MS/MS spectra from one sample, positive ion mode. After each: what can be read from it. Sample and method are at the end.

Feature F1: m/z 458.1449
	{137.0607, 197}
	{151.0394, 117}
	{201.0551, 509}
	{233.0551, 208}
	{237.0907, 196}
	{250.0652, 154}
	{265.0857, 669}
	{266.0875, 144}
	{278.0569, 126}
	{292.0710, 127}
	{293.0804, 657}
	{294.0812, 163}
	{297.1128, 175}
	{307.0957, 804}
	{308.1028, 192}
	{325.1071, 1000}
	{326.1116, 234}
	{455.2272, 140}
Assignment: C23H24NO9+; most likely C23H23NO9 as [M+H]+. No structure assigned. Class: Stilbenes. Estimated probability 0.88. Retention 241 s.
Annotated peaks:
  151.0394: C8H7O3+
  237.0907: C16H13O2+
  265.0857: C17H13O3+ (C6H11NO6 lost)
  278.0569: C17H10O4+•
  292.0710: C18H12O4+•
  293.0804: C18H13O4+ (C5H11NO5 lost)
  297.1128: C21H15NO+•
  307.0957: C19H15O4+ (C4H9NO5 lost)
  308.1028: C19H16O4+•
  325.1071: C19H17O5+ (C4H7NO4 lost)

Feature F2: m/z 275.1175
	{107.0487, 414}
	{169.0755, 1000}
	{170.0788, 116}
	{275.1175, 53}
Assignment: Tentative composition C18H15N2O+. Estimated probability 0.71. Retention 243 s.
Annotated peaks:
  107.0487: C7H7O+ (C11H8N2 lost)
  169.0755: C11H9N2+ (C7H6O lost)
  275.1175: precursor

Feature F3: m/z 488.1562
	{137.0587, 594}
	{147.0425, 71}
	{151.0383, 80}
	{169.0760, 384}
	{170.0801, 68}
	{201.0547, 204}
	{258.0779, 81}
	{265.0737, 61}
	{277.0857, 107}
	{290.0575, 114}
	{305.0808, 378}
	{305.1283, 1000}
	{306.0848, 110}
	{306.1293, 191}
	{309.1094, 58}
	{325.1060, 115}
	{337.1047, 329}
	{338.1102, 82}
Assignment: Tentative composition C24H26NO10+. This scan alone may not settle the call. Estimated probability 0.66. Retention 247 s.
Annotated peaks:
  137.0587: C8H9O2+
  151.0383: C8H7O3+
  201.0547: C12H9O3+
  277.0857: C18H13O3+
  290.0575: C18H10O4+•
  305.0808: C19H13O4+ (C5H13NO6 lost)
  325.1060: C19H17O5+ (C5H9NO5 lost)
  337.1047: C20H17O5+ (C4H9NO5 lost)

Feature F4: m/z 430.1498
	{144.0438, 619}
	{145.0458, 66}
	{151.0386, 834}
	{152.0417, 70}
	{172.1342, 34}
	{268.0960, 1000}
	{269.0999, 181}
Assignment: Tentative composition C22H24NO8+. Estimated probability 0.61. Retention 250 s.
Annotated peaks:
  144.0438: C9H6NO+
  151.0386: C8H7O3+
  268.0960: C16H14NO3+ (C6H10O5 lost)

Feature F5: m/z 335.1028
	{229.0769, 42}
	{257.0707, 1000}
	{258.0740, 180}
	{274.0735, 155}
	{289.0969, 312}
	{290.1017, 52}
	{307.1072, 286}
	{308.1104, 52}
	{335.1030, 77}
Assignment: [M+H]+ of C19H14N2O4; best candidate, uncertain: COc1cc(-c2nc(C(=O)O)cc3c2[nH]c2ccccc23)ccc1O. Class: Harmala alkaloids. Estimated probability 0.60. Retention 251 s.
Annotated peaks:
  257.0707: C17H9N2O+ (C2H6O3 lost)
  274.0735: C17H10N2O2+•
  289.0969: C18H13N2O2+ (CH2O2 lost)
  307.1072: C18H15N2O3+ (CO lost)
  335.1030: precursor
Candidates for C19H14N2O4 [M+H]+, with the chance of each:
  COc1cc(-c2nc(C(=O)O)cc3c2[nH]c2ccccc23)ccc1O (0.60)
  not listed (0.40)

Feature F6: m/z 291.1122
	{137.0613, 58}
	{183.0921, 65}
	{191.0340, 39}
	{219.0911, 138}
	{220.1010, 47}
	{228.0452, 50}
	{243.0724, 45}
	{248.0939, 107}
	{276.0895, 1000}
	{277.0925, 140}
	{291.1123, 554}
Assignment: Tentative composition C18H15N2O2+. Estimated probability 0.76. Retention 252 s.
Annotated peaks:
  183.0921: C12H11N2+ (C6H4O2 lost)
  219.0911: C15H11N2+ (C3H4O2 lost)
  248.0939: C16H12N2O+•
  276.0895: C17H12N2O2+•
  291.1123: precursor

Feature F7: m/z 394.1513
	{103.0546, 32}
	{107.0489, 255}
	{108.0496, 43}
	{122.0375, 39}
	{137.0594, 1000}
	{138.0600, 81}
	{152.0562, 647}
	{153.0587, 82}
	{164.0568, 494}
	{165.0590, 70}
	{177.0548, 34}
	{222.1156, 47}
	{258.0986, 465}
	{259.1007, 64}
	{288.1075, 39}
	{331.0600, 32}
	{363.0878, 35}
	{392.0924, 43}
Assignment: Tentative composition C20H20N5O4+. Estimated probability 0.60. Retention 252 s.
Annotated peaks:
  107.0489: C7H7O+
  137.0594: C8H9O2+
  152.0562: C5H6N5O+
  164.0568: C6H6N5O+
  258.0986: C12H12N5O2+ (C8H8O2 lost)

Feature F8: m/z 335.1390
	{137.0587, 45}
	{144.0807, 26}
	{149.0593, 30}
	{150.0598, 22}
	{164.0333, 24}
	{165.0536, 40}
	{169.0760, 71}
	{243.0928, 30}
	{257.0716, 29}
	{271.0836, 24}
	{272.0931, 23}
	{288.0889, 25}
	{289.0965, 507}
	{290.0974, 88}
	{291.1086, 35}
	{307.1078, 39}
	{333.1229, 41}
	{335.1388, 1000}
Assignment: Tentative composition C20H19N2O3+. Estimated probability 0.59. Retention 257 s.
Annotated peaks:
  137.0587: C8H9O2+ (C12H10N2O lost)
  144.0807: C10H10N+ (C10H9NO3 lost)
  149.0593: C9H9O2+ (C11H10N2O lost)
  164.0333: C8H6NO3+ (C12H13N lost)
  165.0536: C9H9O3+ (C11H10N2 lost)
  169.0760: C11H9N2+ (C9H10O3 lost)
  289.0965: C18H13N2O2+ (C2H6O lost)
  307.1078: C18H15N2O3+ (C2H4 lost)
  335.1388: precursor

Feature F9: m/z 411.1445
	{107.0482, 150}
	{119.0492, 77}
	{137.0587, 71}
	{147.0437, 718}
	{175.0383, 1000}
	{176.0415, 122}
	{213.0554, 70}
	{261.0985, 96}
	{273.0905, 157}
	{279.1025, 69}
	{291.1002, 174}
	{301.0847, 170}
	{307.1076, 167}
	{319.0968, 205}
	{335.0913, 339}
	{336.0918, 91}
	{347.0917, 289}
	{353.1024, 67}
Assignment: Tentative composition C23H23O7+. Estimated probability 0.57. Retention 258 s.
Annotated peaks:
  107.0482: C7H7O+
  119.0492: C8H7O+
  137.0587: C8H9O2+
  147.0437: C9H7O2+
  175.0383: C10H7O3+
  273.0905: C19H13O2+ (C4H10O5 lost)
  291.1002: C19H15O3+ (C4H8O4 lost)
  301.0847: C20H13O3+ (C3H10O4 lost)
  319.0968: C20H15O4+ (C3H8O3 lost)
  335.0913: C20H15O5+ (C3H8O2 lost)
  347.0917: C21H15O5+ (C2H8O2 lost)
  353.1024: C20H17O6+ (C3H6O lost)

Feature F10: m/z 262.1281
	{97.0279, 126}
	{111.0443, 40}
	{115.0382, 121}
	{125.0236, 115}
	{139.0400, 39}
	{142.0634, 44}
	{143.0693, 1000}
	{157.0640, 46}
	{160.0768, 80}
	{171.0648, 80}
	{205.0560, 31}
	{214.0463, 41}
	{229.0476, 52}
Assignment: Tentative composition C11H20NO6+. Estimated probability 0.83. Retention 260 s.
Annotated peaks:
  97.0279: C5H5O2+ (C6H15NO4 lost)
  111.0443: C6H7O2+ (C5H13NO4 lost)
  115.0382: C5H7O3+ (C6H13NO3 lost)
  125.0236: C6H5O3+ (C5H15NO3 lost)
  143.0693: C7H11O3+ (C4H9NO3 lost)
  171.0648: C8H11O4+ (C3H9NO2 lost)

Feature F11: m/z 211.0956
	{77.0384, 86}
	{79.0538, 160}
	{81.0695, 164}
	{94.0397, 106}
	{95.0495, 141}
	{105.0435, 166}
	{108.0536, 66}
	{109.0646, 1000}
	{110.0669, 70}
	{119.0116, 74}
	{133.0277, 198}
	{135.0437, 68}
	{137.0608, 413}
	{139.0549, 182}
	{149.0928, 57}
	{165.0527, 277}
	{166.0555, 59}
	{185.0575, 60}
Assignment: Tentative composition C11H15O4+. Estimated probability 0.79. Retention 266 s.
Annotated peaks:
  77.0384: C6H5+ (C5H10O4 lost)
  79.0538: C6H7+ (C5H8O4 lost)
  81.0695: C6H9+ (C5H6O4 lost)
  95.0495: C6H7O+ (C5H8O3 lost)
  109.0646: C7H9O+ (C4H6O3 lost)
  133.0277: C8H5O2+ (C3H10O2 lost)
  135.0437: C8H7O2+ (C3H8O2 lost)

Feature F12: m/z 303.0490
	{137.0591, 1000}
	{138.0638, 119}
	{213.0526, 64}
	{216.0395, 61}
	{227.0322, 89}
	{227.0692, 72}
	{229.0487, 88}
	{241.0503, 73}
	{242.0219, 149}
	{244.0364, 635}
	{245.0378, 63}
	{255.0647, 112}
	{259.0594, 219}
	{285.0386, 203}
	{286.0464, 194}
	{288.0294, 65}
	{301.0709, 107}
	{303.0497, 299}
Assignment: Tentative composition C15H11O7+. Retention 268 s.

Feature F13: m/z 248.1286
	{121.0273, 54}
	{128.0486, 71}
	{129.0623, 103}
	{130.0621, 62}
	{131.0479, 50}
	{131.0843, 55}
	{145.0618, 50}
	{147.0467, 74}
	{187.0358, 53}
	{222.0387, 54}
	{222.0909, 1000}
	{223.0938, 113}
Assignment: Tentative composition C14H18NO3+. This ion alone may not settle the call. Much of the strong signal is not assigned to this ion. Retention 269 s.

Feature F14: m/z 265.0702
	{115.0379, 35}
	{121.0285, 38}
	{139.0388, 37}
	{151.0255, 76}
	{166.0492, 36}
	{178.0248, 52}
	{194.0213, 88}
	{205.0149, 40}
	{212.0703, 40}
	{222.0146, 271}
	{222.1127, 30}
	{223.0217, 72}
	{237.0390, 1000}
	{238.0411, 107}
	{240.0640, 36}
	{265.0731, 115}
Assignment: Tentative composition C13H13O6+. Estimated probability 0.81. Retention 271 s.
Annotated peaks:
  222.0146: C10H6O6+•
  237.0390: C11H9O6+ (C2H4 lost)
Candidates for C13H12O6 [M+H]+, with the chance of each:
  ethyl 6-hydroxy-7-methoxy-4-oxochromene-2-carboxylate, CCOC(=O)c1cc(=O)c2cc(O)c(OC)cc2o1 (0.16)
  ethyl 7-hydroxy-6-methoxy-4-oxochromene-2-carboxylate, CCOC(=O)c1cc(=O)c2cc(OC)c(O)cc2o1 (0.14)
  ethyl 7-hydroxy-6-methoxy-2-oxochromene-3-carboxylate, CCOC(=O)c1cc2cc(OC)c(O)cc2oc1=O (0.06)
  not listed (0.64)

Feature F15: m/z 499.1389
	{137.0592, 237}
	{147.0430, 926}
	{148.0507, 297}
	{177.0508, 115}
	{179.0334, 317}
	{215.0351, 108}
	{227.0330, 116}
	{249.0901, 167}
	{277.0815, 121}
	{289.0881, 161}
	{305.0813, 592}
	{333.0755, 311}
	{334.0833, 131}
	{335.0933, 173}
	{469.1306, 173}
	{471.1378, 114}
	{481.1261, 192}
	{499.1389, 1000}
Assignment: Tentative composition C29H23O8+. Estimated probability 0.87. Retention 272 s.
Annotated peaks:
  137.0592: C8H9O2+
  147.0430: C9H7O2+
  148.0507: C9H8O2+•
  179.0334: C9H7O4+
  227.0330: C13H7O4+
  249.0901: C17H13O2+
  305.0813: C19H13O4+ (C10H10O4 lost)
  333.0755: C20H13O5+ (C9H10O3 lost)
  334.0833: C20H14O5+•
  481.1261: C29H21O7+ (H2O lost)
  499.1389: precursor

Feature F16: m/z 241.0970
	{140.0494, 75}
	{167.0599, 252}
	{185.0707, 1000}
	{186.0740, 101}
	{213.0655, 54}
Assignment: [M+H]+ of C14H12N2O2; best candidate, uncertain: CCOC(=O)c1cc2c(cn1)[nH]c1ccccc12. Class: Indoles and derivatives. Estimated probability 0.69. Retention 272 s.
Annotated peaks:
  140.0494: C10H6N+ (C4H7NO2 lost)
  167.0599: C11H7N2+ (C3H6O2 lost)
  185.0707: C11H9N2O+ (C3H4O lost)
  213.0655: C12H9N2O2+ (C2H4 lost)
Candidates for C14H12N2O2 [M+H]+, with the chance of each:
  CCOC(=O)c1cc2c(cn1)[nH]c1ccccc12 (0.69)
  1-Ethoxycarbonyl-beta-carboline, CCOC(=O)c1nccc2c1[nH]c1ccccc12 (0.14)
  not listed (0.17)

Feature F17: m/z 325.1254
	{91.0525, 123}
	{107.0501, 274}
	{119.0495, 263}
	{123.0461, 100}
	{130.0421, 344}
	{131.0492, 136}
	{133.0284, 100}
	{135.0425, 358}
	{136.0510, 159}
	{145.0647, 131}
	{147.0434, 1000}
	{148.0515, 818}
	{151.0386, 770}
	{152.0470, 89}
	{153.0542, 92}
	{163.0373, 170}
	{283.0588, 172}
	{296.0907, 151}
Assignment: By mass alone: 153.0542 C8H9O3+. Formula: undetermined. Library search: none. Retention 273 s.

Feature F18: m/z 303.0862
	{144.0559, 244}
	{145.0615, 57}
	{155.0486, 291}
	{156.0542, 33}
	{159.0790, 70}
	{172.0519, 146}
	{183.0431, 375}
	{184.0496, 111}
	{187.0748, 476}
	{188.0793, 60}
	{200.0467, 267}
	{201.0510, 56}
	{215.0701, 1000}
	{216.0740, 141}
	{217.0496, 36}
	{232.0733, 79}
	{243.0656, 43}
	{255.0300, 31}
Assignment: [M+H]+ of C16H14O6; best candidate, uncertain: COc1cc(C=O)cc(-c2cc(C=O)cc(OC)c2O)c1O. Class: Phenols. Estimated probability 0.67. Retention 274 s.
Annotated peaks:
  144.0559: C10H8O+•
  155.0486: C11H7O+ (C5H8O5 lost)
  159.0790: C11H11O+ (C5H4O5 lost)
  172.0519: C11H8O2+•
  183.0431: C12H7O2+ (C4H8O4 lost)
  187.0748: C12H11O2+ (C4H4O4 lost)
  200.0467: C12H8O3+•
  215.0701: C13H11O3+ (C3H4O3 lost)
  243.0656: C14H11O4+ (C2H4O2 lost)
Candidates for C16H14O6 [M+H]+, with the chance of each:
  COc1cc(C=O)cc(-c2cc(C=O)cc(OC)c2O)c1O (0.67)
  not listed (0.33)

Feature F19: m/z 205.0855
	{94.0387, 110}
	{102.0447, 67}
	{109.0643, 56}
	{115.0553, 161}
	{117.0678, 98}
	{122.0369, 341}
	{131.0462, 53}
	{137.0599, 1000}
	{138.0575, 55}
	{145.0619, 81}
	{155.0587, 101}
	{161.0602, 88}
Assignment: Tentative composition C12H13O3+. Estimated probability 0.61. Retention 278 s.
Annotated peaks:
  109.0643: C7H9O+ (C5H4O2 lost)
  137.0599: C8H9O2+ (C4H4O lost)

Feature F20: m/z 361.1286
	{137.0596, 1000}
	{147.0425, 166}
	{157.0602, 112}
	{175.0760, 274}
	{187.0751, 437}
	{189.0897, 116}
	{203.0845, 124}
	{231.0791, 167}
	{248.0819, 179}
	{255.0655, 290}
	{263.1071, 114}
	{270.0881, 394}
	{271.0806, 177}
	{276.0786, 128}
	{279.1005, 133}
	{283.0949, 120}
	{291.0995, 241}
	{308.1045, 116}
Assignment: C19H21O7+; most likely C19H20O7 as [M+H]+. No structure assigned. Estimated probability 0.84. Retention 282 s.
Annotated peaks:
  137.0596: C8H9O2+
  187.0751: C12H11O2+ (C7H10O5 lost)
  189.0897: C12H13O2+ (C7H8O5 lost)
  203.0845: C16H11+ (C3H10O7 lost)
  231.0791: C17H11O+ (C2H10O6 lost)
  248.0819: C17H12O2+•
  255.0655: C15H11O4+ (C4H10O3 lost)
  263.1071: C18H15O2+ (CH6O5 lost)
  270.0881: C16H14O4+•
  271.0806: C12H15O7+ (C7H6 lost)
  279.1005: C18H15O3+ (CH6O4 lost)
  283.0949: C17H15O4+ (C2H6O3 lost)
  308.1045: C19H16O4+•

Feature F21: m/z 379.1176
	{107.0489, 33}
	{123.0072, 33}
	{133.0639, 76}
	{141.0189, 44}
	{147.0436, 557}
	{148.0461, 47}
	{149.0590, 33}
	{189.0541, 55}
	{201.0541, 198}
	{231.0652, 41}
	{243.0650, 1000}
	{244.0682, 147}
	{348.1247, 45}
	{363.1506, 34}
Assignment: Tentative composition C22H19O6+. Estimated probability 0.68. Retention 284 s.
Annotated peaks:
  133.0639: C9H9O+
  147.0436: C9H7O2+
  189.0541: C11H9O3+ (C11H10O3 lost)
  201.0541: C12H9O3+ (C10H10O3 lost)
  231.0652: C13H11O4+ (C9H8O2 lost)
  243.0650: C14H11O4+ (C8H8O2 lost)

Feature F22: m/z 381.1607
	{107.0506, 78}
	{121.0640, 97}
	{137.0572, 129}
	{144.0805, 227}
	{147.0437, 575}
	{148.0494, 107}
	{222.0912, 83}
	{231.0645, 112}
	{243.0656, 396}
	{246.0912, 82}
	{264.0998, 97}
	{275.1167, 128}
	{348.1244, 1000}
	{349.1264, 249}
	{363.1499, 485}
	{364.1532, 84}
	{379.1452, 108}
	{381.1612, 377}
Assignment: Tentative composition C22H22FN2O3+. Estimated probability 0.59. Retention 286 s.
Annotated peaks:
  107.0506: C4H8FO2+
  121.0640: C8H9O+
  147.0437: C9H7O2+
  275.1167: C18H15N2O+ (C4H7FO2 lost)
  348.1244: C21H17FN2O2+•
  363.1499: C22H20FN2O2+ (H2O lost)
  381.1612: precursor

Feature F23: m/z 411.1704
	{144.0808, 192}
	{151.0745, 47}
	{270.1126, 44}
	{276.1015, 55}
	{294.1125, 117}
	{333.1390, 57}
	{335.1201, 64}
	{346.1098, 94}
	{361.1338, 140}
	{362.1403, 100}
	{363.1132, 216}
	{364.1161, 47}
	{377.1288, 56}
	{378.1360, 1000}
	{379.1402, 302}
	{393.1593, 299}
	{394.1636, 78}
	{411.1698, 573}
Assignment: C26H23N2O3+; most likely C26H22N2O3 as [M+H]+. No structure assigned. Estimated probability 0.80. Retention 287 s.
Annotated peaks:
  144.0808: C10H10N+
  151.0745: C9H11O2+
  270.1126: C16H16NO3+ (C10H7N lost)
  276.1015: C18H14NO2+ (C8H9NO lost)
  294.1125: C18H16NO3+ (C8H7N lost)
  333.1390: C24H17N2+ (C2H6O3 lost)
  361.1338: C25H17N2O+ (CH6O2 lost)
  362.1403: C25H18N2O+•
  363.1132: C24H15N2O2+ (C2H8O lost)
  377.1288: C25H17N2O2+ (CH6O lost)
  378.1360: C25H18N2O2+•
  393.1593: C26H21N2O2+ (H2O lost)
  411.1698: precursor

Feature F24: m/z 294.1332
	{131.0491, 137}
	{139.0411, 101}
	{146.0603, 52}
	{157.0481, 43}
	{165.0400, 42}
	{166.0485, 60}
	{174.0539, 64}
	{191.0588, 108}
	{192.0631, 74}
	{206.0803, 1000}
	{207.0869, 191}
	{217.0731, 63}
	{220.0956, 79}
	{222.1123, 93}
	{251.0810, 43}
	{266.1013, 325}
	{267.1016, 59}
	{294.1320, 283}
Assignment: C15H20NO5+; most likely C15H19NO5 as [M+H]+. No structure assigned. Estimated probability 0.80. Retention 289 s.
Annotated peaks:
  131.0491: C9H7O+ (C6H13NO4 lost)
  146.0603: C9H8NO+ (C6H12O4 lost)
  157.0481: C7H9O4+ (C8H11NO lost)
  166.0485: C8H8NO3+ (C7H12O2 lost)
  174.0539: C10H8NO2+ (C5H12O3 lost)
  206.0803: C11H12NO3+ (C4H8O2 lost)
  220.0956: C12H14NO3+ (C3H6O2 lost)
  222.1123: C12H16NO3+ (C3H4O2 lost)
  266.1013: C13H16NO5+ (C2H4 lost)
  294.1320: precursor

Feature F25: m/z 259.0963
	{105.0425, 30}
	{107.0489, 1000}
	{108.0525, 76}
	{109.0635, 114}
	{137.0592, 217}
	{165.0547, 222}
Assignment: C15H15O4+; most likely C15H14O4 as [M+H]+. No structure assigned. Estimated probability 0.82. Retention 291 s.
Annotated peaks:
  107.0489: C7H7O+ (C8H8O3 lost)
  109.0635: C7H9O+ (C8H6O3 lost)
  137.0592: C8H9O2+ (C7H6O2 lost)
  165.0547: C9H9O3+ (C6H6O lost)

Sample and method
Source given for the study: food metagenome
Acquired on: maXis
Run details: extract: ethanol-water; method: C18 reverse phase, positive ESI, maXis Impact HD; material: food
Data set: GFOP - Food - Plate1-26;28
Keywords: Food, Global FoodOmics, GFOP, Beverage
Accession: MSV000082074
